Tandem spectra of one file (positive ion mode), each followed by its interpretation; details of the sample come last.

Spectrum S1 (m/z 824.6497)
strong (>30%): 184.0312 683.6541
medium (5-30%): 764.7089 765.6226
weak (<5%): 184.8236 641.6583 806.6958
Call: Likely formula C48H90NO7P ([M+H]+, ion C48H91NO7P+). This scan alone may not settle the call. tR 61.8 min.

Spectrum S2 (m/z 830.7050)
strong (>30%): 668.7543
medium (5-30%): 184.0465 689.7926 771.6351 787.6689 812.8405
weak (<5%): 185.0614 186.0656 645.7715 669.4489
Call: Best ion formula, uncertain: C47H97N3O6P+. Another ion of the same compound would help confirm this. tR 62.1 min.

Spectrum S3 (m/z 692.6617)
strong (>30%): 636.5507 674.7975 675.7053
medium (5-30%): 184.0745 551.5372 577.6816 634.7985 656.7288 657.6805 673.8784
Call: Likely inorganic or metal-containing ion. tR 62.7 min.

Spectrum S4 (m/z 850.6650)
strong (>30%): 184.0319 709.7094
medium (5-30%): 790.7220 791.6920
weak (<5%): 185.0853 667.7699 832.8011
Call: A weak lead: PC 42:3, C50H94NO8P, [M+H-H2O]+. tR 61.9 min.
Peak assignments: 709.7094 = C49H91NO+•

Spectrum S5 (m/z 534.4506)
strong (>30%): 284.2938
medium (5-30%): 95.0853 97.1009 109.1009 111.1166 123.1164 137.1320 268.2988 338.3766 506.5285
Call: Best ion formula, uncertain: C33H60NO4+. tR 62.7 min.
Peak assignments: 95.0853 = C7H11+; 97.1009 = C7H13+; 109.1009 = C8H13+; 111.1166 = C8H15+; 123.1164 = C9H15+; 137.1320 = C10H17+; 268.2988 = C18H38N+; 284.2938 = C18H38NO+; 338.3766 = C23H48N+ (C10H12O4 lost)

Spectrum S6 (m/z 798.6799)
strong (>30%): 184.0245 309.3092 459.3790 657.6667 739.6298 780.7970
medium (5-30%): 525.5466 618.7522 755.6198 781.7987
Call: Ion formula C47H92NO8+; adduct and structure open. This scan alone may not settle the call. tR 62.1 min.

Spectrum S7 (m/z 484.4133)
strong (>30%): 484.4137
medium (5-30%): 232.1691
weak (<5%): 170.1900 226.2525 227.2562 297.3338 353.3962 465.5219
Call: Ranked ion formulas (unconfirmed): C32H54NO2+, score 0.67. The first would be C32H53NO2 as [M+H]+. Under C32H54NO2+: fragment formulas: 232.1691 C15H22NO+, 170.1900 C11H24N+. tR 62.9 min.

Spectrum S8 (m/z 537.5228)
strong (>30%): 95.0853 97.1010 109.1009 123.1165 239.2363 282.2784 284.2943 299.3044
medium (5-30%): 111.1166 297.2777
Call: Fragments with one fitting formula: 123.1165 C9H15+, 111.1166 C8H15+, 109.1009 C8H13+, 97.1010 C7H13+, 95.0853 C7H11+. tR 63.0 min.

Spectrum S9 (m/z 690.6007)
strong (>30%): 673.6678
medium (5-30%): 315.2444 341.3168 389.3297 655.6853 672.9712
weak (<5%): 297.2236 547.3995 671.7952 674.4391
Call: Ion formula C43H80NO5+; adduct and structure open. This scan alone may not settle the call. Some main peaks are unassigned, so the spectrum may be mixed. tR 63.0 min.

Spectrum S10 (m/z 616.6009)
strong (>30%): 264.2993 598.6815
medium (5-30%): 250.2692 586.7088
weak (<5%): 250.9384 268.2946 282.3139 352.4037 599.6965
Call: Ion formula C41H78NO2+; adduct and structure open. This scan alone may not settle the call. Some main peaks are unassigned, so the spectrum may be mixed. tR 62.4 min.

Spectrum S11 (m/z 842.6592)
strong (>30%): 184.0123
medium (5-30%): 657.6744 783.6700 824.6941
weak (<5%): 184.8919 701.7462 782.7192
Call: Likely formula C48H92NO8P ([M+H]+, ion C48H93NO8P+). This scan alone may not settle the call. tR 63.0 min.

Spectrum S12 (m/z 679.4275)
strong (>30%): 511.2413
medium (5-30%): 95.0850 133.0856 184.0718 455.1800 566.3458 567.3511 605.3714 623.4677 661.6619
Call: Fragments with one fitting formula: 133.0856 C6H13O3+, 95.0850 C7H11+. tR 62.0 min.

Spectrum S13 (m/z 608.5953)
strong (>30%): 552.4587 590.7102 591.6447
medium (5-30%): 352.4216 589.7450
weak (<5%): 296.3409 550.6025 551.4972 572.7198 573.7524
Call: Best ion formula, uncertain: C39H78NO3+. This scan alone may not settle the call. tR 62.6 min.

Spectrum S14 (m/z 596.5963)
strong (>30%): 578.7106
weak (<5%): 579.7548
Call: Ion formula C38H78NO3+; adduct and structure open. This scan alone may not settle the call. Some main peaks are unassigned, so the spectrum may be mixed. tR 62.2 min.

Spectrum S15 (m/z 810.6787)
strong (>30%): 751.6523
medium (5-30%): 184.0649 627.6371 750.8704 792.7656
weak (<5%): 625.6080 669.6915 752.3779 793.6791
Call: Best ion formula, uncertain: C48H92NO8+. Some main peaks are unassigned, so the spectrum may be mixed. tR 62.0 min.

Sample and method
Organism: Homo sapiens
MS platform: LTQ Orbitrap Velos
Method: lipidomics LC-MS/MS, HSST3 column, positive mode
Material: primary lung fibroblasts
Time: 24 h
Treatment: mock infection (control)
Project: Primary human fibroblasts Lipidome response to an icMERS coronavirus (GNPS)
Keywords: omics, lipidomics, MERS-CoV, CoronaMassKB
